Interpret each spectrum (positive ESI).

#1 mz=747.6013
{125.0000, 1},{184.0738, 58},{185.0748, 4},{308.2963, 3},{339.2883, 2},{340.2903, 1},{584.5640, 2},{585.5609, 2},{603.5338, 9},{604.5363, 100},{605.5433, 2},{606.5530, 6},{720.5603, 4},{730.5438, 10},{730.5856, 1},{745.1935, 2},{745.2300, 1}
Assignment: Tentative formulas, best first: C41H84N2O7P+, score 0.18. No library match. Retention 6.5 min.

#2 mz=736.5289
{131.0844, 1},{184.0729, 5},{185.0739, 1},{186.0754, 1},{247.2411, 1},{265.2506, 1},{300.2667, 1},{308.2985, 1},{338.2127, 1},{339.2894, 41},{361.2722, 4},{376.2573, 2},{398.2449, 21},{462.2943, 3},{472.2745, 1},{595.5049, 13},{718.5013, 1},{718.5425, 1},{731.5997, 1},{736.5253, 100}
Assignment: Ion formula probably C42H75NO7P+. Confidence 0.78. Retention 6.6 min.
Annotated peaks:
184.0729 = C5H15NO4P+
339.2894 = C21H39O3+
361.2722 = C23H37O3+
398.2449 = C21H37NO4P+
736.5253 = C42H75NO7P+ precursor

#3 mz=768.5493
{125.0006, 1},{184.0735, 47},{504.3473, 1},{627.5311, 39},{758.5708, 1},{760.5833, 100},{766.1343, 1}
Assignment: Ion formula probably C43H79NO8P+. Retention 6.8 min.

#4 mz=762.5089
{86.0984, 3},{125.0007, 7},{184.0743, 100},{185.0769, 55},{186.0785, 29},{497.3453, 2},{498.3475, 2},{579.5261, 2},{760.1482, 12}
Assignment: Ion formula probably C41H74NNaO8P+. Class: Glycerophospholipids. Confidence 0.78. Retention 6.8 min.

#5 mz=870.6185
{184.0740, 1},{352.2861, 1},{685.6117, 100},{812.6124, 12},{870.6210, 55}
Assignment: A weak lead: PS 42:3, C48H88NO10P, [M+H]+. Confidence 0.51. Retention 7.2 min.
Annotated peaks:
812.6124 = C46H87NO8P+ (loss of C2H2O2)
870.6210 = C48H89NO10P+ precursor

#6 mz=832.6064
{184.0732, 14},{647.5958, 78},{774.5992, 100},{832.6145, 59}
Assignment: A weak lead: PS 39:1, C45H86NO10P, [M+H]+. Confidence 0.68. Retention 7.2 min.
Annotated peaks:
184.0732 = C5H15NO4P+
774.5992 = C43H85NO8P+ (loss of C2H2O2)
832.6145 = C45H87NO10P+ precursor

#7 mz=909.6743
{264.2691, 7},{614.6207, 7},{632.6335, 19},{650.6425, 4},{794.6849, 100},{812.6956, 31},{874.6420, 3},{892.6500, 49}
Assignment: Ion formula probably C48H97N2O11S+. Retention 7.2 min.

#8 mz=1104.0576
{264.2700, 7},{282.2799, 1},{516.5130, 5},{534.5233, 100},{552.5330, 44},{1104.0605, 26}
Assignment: Ion formula probably C70H139N2O6+. Some main peaks are unassigned, so the spectrum may be mixed. Retention 7.2 min.

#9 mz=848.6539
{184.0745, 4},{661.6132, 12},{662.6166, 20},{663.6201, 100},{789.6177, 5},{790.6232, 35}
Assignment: A weak lead: HexCer 42:2;O3, C48H91NO9, [M+Na]+. Another ion of the same compound would help confirm this. Confidence 0.52. Retention 7.5 min.
Annotated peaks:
789.6177 = C46H86NaO8+ (loss of C2H5NO)

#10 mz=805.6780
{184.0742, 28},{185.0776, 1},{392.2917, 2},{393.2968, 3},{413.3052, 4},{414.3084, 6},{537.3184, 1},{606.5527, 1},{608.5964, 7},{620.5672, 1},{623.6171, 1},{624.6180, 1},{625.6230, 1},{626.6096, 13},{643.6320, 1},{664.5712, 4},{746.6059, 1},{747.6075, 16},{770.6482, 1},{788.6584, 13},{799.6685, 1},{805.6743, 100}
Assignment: A weak lead: PC O-37:1, C45H90NO7P, [M+NH4]+. Confidence 0.56. Retention 7.7 min.
Annotated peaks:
184.0742 = C5H15NO4P+
392.2917 = C20H43NO4P+
608.5964 = C39H78NO3+
626.6096 = C39H80NO4+
746.6059 = C42H85NO7P+ (loss of C3H9N)
747.6075 = C41H84N2O7P+ (loss of C4H10)
770.6482 = C45H89NO6P+ (loss of H2O + NH3)
788.6584 = C45H91NO7P+ (loss of NH3)
805.6743 = C45H94N2O7P+ precursor

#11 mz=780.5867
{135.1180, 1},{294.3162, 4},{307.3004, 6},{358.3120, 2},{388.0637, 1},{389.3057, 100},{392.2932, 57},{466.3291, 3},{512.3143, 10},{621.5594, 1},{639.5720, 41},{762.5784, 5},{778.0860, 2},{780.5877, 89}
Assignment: A weak lead: PE O-40:5, C45H82NO7P, [M+H]+. Confidence 0.52. Retention 7.8 min.
Annotated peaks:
294.3162 = C20H40N+
307.3004 = C21H39O+
389.3057 = C25H41O3+
512.3143 = C27H47NO6P+
639.5720 = C43H75O3+
762.5784 = C45H81NO6P+ (loss of H2O)
780.5877 = C45H83NO7P+ precursor

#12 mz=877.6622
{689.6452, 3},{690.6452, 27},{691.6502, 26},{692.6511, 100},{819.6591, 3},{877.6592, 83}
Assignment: Ion formula probably C47H94N2O10P+. Another ion of the same compound would help confirm this. Confidence 0.51. Retention 8.0 min.

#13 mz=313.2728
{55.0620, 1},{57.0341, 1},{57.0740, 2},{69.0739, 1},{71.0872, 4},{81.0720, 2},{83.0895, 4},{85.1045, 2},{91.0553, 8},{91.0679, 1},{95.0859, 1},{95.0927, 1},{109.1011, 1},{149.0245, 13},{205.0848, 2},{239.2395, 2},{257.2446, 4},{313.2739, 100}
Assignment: Ion formula C19H37O3+; adduct and structure open. Possibly formed in the source. Retention 8.0 min.

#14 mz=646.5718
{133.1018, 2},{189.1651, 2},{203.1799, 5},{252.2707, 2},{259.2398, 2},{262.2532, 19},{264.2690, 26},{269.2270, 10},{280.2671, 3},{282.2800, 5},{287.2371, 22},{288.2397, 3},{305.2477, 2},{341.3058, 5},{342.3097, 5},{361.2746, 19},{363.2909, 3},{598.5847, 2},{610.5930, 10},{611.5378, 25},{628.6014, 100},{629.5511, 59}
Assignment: Ion formula C41H76NO4+; adduct and structure open. Class: Glycerolipids. Confidence 0.95. Retention 8.2 min.
Annotated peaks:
203.1799 = C15H23+
262.2532 = C18H32N+
264.2690 = C18H34N+
269.2270 = C20H29+
282.2800 = C18H36NO+
287.2371 = C20H31O+
341.3058 = C21H41O3+
361.2746 = C23H37O3+
611.5378 = C41H71O3+ (loss of H2O + NH3)
629.5511 = C41H73O4+ (loss of NH3)

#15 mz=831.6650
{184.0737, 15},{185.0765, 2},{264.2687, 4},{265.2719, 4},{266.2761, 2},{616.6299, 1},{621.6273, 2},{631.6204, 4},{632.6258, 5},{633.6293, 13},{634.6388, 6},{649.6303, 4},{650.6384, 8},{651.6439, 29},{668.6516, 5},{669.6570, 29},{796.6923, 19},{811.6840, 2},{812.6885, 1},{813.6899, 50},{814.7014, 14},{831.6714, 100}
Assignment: Ion formula probably C47H93NO8P+. The selected precursor is its M+1 isotope peak. Confidence 0.81. Retention 8.3 min.

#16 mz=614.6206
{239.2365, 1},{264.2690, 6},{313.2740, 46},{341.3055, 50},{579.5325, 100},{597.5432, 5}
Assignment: Ion formula probably C42H80NO+. Another ion of the same compound would help confirm this. Some main peaks are unassigned, so the spectrum may be mixed. Retention 8.4 min.

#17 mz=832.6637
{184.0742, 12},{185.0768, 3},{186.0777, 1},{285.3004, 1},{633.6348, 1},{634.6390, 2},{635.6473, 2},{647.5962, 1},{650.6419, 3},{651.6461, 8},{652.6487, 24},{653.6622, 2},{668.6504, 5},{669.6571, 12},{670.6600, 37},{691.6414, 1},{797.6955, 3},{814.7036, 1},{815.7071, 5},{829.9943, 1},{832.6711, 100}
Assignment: Likely the lipid PE 42:1 (C47H92NO8P, [M+H]+). The selected precursor is its M+2 isotope peak. Confidence 0.82. Retention 8.5 min.

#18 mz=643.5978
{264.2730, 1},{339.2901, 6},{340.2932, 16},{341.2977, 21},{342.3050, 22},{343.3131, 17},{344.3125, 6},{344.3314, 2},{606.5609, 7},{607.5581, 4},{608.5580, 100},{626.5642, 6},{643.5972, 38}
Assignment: Ion formula probably C38H79N2O5+. Confidence 0.69. Retention 8.5 min.
Annotated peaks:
339.2901 = C21H39O3+
341.2977 = C23H37N2+
342.3050 = C23H38N2+•
343.3131 = C23H39N2+
608.5580 = C38H74NO4+ (loss of H2O + NH3)
643.5972 = C38H79N2O5+ precursor

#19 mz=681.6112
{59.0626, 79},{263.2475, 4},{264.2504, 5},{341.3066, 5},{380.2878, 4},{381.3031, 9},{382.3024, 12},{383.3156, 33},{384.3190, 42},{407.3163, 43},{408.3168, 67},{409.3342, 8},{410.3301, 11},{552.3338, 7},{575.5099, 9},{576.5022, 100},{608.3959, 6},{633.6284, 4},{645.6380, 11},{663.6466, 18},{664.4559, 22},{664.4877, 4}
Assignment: Ion formula C41H81N2O5+; adduct and structure open. Another ion of the same compound would help confirm this. Retention 8.6 min.

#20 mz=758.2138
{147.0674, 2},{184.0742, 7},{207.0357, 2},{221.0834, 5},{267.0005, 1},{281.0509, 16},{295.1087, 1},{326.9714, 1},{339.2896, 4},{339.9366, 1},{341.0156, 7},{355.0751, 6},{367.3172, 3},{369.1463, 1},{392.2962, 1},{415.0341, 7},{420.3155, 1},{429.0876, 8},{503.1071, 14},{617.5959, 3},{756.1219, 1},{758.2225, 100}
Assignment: Reads as siloxane background ion. Confidence 0.95. Retention 8.7 min.

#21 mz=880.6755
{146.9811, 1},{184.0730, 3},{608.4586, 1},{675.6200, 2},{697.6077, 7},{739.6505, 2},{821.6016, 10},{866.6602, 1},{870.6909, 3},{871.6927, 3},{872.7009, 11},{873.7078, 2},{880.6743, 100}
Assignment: Ion formula C49H96NNaO8P+; adduct and structure open. Confidence 0.91. Retention 9.1 min.
Annotated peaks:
146.9811 = C2H5NaO4P+
821.6016 = C46H87NaO8P+ (loss of C3H9N)
866.6602 = C48H94NNaO8P+ (loss of CH2)
880.6743 = C49H96NNaO8P+ precursor

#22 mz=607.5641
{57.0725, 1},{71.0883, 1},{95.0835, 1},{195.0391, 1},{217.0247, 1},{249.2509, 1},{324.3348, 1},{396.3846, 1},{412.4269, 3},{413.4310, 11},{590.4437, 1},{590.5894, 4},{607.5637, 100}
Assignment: Ion formula probably C39H75O4+. Retention 9.8 min.

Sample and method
Source: Mus musculus
Method: QTOF positive mode
Strain: BKS (C57BLKS/J)
Material: sciatic nerve
Time: 36 weeks of age
Treatment: high-fat diet (54% kcal lard)
Genotype: wild type
Title: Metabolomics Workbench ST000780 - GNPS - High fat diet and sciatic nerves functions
